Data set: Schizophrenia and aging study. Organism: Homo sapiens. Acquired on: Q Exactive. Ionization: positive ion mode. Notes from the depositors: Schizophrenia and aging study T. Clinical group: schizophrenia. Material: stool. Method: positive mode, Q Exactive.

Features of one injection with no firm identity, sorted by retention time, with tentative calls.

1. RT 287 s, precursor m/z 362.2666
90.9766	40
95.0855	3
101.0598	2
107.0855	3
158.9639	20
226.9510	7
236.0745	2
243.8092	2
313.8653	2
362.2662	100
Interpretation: Fragments with one fitting formula: 107.0855 C8H11+, 101.0598 C5H9O2+, 95.0855 C7H11+. No confident formula. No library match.

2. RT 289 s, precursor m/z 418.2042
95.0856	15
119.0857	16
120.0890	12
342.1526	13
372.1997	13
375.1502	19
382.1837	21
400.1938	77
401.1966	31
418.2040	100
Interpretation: Tentative composition C23H32NO4S+.
Peak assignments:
95.0856 C7H11+
119.0857 C9H11+
342.1526 C20H24NO2S+ (loss of C3H8O2)
372.1997 C22H30NO2S+ (loss of CH2O2)
375.1502 C20H25NO4S+•
382.1837 C23H28NO2S+ (loss of 2 H2O)
400.1938 C23H30NO3S+ (loss of H2O)
418.2040 C23H32NO4S+ precursor

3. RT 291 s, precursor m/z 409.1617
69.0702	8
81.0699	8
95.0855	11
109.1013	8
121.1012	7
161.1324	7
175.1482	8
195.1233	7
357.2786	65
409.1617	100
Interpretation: Tentative composition C22H26NaO6+. This scan alone may not settle the call.
